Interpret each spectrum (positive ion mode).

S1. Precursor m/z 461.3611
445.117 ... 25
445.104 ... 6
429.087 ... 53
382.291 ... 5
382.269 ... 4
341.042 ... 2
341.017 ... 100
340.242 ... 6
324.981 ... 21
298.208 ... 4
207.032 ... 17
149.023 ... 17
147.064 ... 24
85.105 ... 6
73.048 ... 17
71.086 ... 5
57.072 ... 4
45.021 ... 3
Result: Likely siloxane background ion. Estimated probability 0.95. Retention 607 s.

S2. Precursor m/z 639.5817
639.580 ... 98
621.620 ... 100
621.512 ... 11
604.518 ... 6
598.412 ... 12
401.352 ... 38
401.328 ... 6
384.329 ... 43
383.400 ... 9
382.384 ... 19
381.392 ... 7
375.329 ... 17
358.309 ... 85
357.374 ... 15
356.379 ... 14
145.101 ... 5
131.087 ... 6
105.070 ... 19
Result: Ion formula probably C42H75N2O2+. This ion alone may not settle the call. Estimated probability 0.83. Retention 605 s.
Peak formulas, by exact mass: 639.580 C42H75N2O2+ precursor; 401.352 C26H45N2O+; 384.329 C26H42NO+; 383.400 C24H51N2O+; 375.329 C25H43O2+; 358.309 C24H40NO+; 357.374 C23H49O2+; 145.101 C11H13+; 131.087 C10H11+; 105.070 C8H9+

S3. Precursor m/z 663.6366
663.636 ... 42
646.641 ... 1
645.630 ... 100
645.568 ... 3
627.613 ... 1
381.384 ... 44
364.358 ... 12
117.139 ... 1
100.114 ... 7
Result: C42H83N2O3+; most likely C42H82N2O3 as [M+H]+. No structure assigned. Class: Fatty Acyls. Estimated probability 0.76. Retention 610 s.
Peak formulas, by exact mass: 663.636 C42H83N2O3+ precursor; 645.630 C42H81N2O2+ loss of H2O; 381.384 C24H49N2O+; 364.358 C24H46NO+
Possible structures (probability): 6% CCCCCCC(O)CCCCCCCCCCC(=O)NCCCCCCNC(=O)CCCCCCCCCCC(O)CCCCCC as [M+H-H2O]+; 6% CCCCCCCCC=CCCCCCCCC(=O)NCCCCCCNC(=O)CCCCCCCCCCC(O)CCCCCC as [M+H]+ (in silico); 88% not listed

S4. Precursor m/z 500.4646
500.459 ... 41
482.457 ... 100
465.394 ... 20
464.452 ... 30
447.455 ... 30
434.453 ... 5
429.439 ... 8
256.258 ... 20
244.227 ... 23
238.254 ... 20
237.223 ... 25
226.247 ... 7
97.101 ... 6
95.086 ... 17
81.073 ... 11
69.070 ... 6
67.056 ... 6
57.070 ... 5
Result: C30H62NO4+; most likely C30H61NO4 as [M+H]+. No structure assigned. Class: Sphingolipids. This scan alone may not settle the call. Estimated probability 0.89. Retention 607 s.
Peak formulas, by exact mass: 482.457 C30H60NO3+ loss of H2O; 244.227 C14H30NO2+; 238.254 C16H32N+; 237.223 C16H29O+; 97.101 C7H13+; 95.086 C7H11+; 69.070 C5H9+; 57.070 C4H9+

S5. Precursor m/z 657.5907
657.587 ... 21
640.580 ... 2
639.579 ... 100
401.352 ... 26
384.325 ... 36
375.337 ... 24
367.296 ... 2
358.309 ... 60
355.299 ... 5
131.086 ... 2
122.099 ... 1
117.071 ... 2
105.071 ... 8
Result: C42H77N2O3+; most likely C42H76N2O3 as [M+H]+. No structure assigned. Class: Fatty Acyls. Estimated probability 0.85. Retention 603 s.
Peak formulas, by exact mass: 657.587 C42H77N2O3+ precursor; 639.579 C42H75N2O2+ loss of H2O; 401.352 C26H45N2O+; 384.325 C26H42NO+; 375.337 C24H43N2O+; 358.309 C24H40NO+; 105.071 C8H9+

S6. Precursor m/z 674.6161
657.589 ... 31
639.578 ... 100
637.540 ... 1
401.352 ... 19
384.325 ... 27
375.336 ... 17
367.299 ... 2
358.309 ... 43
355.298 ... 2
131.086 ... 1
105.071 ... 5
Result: Mass differences fit NH3 to 657.589, H2O + NH3 to 639.578. Formula candidates: C42H80N3O3+ (score 0.37, explains 98%). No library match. Retention 604 s.

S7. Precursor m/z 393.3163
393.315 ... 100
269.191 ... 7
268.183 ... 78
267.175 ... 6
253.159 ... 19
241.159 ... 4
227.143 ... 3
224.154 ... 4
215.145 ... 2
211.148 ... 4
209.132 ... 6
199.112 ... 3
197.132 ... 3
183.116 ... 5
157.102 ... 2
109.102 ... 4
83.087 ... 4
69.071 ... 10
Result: [M+H]+ of C28H40O; best candidate, uncertain: Ergosta-4,6,8(14),22-tetraen-3-one, CC(C)C(C)C=CC(C)C1CCC2=C3C=CC4=CC(=O)CCC4(C)C3CCC21C. Estimated probability 0.66. Retention 602 s.
Peak formulas, by exact mass: 393.315 C28H41O+ precursor; 269.191 C19H25O+ loss of C9H16; 267.175 C19H23O+ loss of C9H18; 253.159 C18H21O+ loss of C10H20; 241.159 C17H21O+ loss of C11H20; 211.148 C16H19+ loss of C12H22O; 209.132 C16H17+ loss of C12H24O; 197.132 C15H17+ loss of C13H24O; 183.116 C14H15+; 109.102 C8H13+; 83.087 C6H11+; 69.071 C5H9+
Possible structures for C28H40O [M+H]+ (probability): 66% Ergosta-4,6,8(14),22-tetraen-3-one, CC(C)C(C)C=CC(C)C1CCC2=C3C=CC4=CC(=O)CCC4(C)C3CCC21C; 34% not listed

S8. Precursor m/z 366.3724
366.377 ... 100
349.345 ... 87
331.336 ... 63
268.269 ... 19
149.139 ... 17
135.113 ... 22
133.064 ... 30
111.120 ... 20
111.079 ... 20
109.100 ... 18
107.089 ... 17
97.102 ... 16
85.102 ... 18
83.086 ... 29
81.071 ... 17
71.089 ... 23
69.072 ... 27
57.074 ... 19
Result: Mass differences fit NH3 to 349.345, H2O + NH3 to 331.336. Formula candidates: C24H48NO+ (score 0.82, explains 59%). If right, neutral C24H47NO, [M+H]+. If C24H48NO+: fragment formulas: 349.345 C24H45O+, 331.336 C24H43+, 111.079 C7H11O+, 109.100 C8H13+, 97.102 C7H13+, 85.102 C6H13+, 83.086 C6H11+, 81.071 C6H9+. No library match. Retention 611 s.

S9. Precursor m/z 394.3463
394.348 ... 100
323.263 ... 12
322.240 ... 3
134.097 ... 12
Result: [M+H]+ of C28H43N; best candidate, uncertain: DODPA, CC(C)(C)CC(C)(C)c1ccc(Nc2ccc(C(C)(C)CC(C)(C)C)cc2)cc1. Class: Benzene and substituted derivatives. Estimated probability 0.52. Retention 608 s.
Peak formulas, by exact mass: 394.348 C28H44N+ precursor; 134.097 C9H12N+
Possible structures for C28H43N [M+H]+ (probability): 52% DODPA, CC(C)(C)CC(C)(C)c1ccc(Nc2ccc(C(C)(C)CC(C)(C)C)cc2)cc1; 48% not listed

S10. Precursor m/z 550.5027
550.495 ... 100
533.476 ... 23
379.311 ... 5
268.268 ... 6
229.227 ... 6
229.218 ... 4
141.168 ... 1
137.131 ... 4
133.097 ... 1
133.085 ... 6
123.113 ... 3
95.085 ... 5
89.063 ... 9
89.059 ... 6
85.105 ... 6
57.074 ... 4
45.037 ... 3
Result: Mass differences fit NH3 to 533.476. Low-mass fragments fit 89.059 C4H9O2+. No formula scored well. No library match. Retention 607 s.

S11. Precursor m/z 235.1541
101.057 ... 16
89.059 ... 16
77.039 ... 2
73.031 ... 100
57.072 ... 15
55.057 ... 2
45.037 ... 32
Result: Ion formula probably C11H23O5+. This ion alone may not settle the call. Much of the strong signal is not assigned to this ion. Retention 603 s.

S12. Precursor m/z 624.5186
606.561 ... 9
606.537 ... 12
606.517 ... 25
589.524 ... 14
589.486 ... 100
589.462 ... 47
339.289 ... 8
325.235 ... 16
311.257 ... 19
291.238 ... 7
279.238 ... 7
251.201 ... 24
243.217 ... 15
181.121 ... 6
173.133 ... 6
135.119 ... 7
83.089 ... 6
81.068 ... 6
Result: Ion formula probably C37H70NO6+. Retention 602 s.
Peak formulas, by exact mass: 589.486 C37H65O5+ loss of H2O + NH3; 339.289 C21H39O3+; 325.235 C19H33O4+; 311.257 C19H35O3+; 251.201 C16H27O2+; 181.121 C11H17O2+; 173.133 C13H17+

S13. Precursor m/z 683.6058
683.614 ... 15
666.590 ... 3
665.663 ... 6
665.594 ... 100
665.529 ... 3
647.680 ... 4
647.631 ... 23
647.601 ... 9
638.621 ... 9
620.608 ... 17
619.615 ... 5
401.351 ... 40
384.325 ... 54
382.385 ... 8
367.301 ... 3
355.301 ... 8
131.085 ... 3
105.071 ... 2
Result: Mass differences fit H2O to 665.594, HCl to 647.631. Formula candidates: C42H84O4P+ (score 0.09, explains 70%). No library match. Retention 606 s.

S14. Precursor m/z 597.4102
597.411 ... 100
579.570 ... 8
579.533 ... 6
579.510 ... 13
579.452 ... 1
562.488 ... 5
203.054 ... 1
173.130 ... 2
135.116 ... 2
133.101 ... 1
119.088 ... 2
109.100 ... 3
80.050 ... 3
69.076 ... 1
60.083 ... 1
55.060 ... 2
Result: Ion formula probably C35H58NaO6+. This ion alone may not settle the call. Retention 607 s.

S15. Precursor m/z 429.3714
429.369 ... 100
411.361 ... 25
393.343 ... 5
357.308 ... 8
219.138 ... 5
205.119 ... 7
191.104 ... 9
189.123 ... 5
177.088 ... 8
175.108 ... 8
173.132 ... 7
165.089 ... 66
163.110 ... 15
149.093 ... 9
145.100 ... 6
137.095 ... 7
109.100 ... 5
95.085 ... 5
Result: Ion formula C29H49O2+; adduct and structure open. Retention 603 s.

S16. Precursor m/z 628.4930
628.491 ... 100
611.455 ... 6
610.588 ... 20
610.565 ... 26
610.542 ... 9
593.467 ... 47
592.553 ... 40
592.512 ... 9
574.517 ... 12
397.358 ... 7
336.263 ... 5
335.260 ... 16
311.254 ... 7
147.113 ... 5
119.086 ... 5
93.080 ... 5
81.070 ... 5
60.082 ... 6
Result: Ion formula probably C39H66NO5+. Much of the strong signal is not assigned to this ion. Retention 610 s.

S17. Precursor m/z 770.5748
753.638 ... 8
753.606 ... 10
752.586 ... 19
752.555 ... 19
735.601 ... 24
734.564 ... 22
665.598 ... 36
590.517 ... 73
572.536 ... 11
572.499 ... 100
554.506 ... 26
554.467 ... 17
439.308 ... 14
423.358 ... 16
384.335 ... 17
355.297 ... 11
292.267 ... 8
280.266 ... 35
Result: Mass differences fit C6H12O6 to 590.517. No formula scored well. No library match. Retention 607 s.

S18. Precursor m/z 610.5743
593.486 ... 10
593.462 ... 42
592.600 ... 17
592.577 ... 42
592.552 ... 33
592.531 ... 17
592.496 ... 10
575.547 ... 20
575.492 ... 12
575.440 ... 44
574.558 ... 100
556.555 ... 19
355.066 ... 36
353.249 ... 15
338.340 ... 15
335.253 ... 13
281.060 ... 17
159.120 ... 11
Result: Ion formula probably C38H76NO4+. Much of the strong signal is not assigned to this ion. Retention 609 s.

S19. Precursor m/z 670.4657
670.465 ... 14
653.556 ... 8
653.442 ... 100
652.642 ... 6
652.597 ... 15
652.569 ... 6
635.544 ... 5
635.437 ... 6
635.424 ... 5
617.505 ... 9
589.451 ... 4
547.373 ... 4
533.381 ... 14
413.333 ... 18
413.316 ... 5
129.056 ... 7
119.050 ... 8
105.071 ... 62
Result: Mass differences fit NH3 to 653.442. Low-mass fragments fit 105.071 C8H9+. No formula scored well. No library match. Retention 605 s.

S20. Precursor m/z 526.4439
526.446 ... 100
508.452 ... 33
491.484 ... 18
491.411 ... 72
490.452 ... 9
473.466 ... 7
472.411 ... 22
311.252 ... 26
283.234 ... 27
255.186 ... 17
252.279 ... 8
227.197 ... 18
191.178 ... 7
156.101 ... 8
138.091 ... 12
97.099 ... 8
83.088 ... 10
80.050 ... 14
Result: Ion formula C31H60NO5+; adduct and structure open. This scan alone may not settle the call. Retention 610 s.

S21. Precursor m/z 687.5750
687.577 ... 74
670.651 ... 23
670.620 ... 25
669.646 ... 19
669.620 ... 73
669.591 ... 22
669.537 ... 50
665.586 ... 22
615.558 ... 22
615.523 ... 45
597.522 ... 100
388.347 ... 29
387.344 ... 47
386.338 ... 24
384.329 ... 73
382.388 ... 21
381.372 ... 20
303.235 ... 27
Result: No formula scored well. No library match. Retention 608 s.

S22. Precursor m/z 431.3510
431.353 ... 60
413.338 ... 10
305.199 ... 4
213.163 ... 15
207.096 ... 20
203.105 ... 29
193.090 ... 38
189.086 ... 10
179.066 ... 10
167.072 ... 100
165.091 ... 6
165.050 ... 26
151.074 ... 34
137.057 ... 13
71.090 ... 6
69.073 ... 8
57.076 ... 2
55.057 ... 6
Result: Ion formula probably C28H47O3+. This scan alone may not settle the call. Retention 607 s.

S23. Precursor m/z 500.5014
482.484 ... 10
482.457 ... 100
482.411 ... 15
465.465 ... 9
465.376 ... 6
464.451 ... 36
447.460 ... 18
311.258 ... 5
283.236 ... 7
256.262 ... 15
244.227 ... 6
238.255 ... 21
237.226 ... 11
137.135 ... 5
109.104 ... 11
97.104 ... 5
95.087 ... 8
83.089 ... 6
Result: Ion formula C31H66NO3+; adduct and structure open. This scan alone may not settle the call. Much of the strong signal is not assigned to this ion. Retention 606 s.

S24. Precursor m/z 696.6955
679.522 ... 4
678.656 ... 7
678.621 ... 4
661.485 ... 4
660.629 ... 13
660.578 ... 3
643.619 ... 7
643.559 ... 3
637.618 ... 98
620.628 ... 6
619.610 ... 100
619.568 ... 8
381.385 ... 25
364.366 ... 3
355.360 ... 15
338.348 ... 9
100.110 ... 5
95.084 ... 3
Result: Likely inorganic or metal-containing ion. Estimated probability 0.80. Retention 607 s.

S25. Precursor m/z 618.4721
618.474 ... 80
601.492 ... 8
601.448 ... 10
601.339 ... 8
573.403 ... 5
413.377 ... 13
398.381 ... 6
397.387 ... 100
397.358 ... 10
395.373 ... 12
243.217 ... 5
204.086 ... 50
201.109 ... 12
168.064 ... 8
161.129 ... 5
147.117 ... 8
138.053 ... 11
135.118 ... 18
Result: Ion formula C37H64NO6+; adduct and structure open. Class: Steroids and steroid derivatives. This scan alone may not settle the call. Estimated probability 0.95. Retention 609 s.
Peak formulas, by exact mass: 618.474 C37H64NO6+ precursor; 601.448 C37H61O6+ loss of NH3; 413.377 C29H49O+; 398.381 C28H48N+; 204.086 C8H14NO5+; 147.117 C11H15+; 135.118 C10H15+

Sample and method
Source given for the study: unidentified soil organisms
Acquired on: TripleTOF 5600
Study design: Untargeted metabolomics of soil samples was used to study how soil metabolites change under different nitrogen deposition conditions.
Sample metadata: method: positive mode, TripleTOF 5600; material: soil
Dataset: Nitrogen deposition soil samples
Keywords: untargeted soil metabolomics
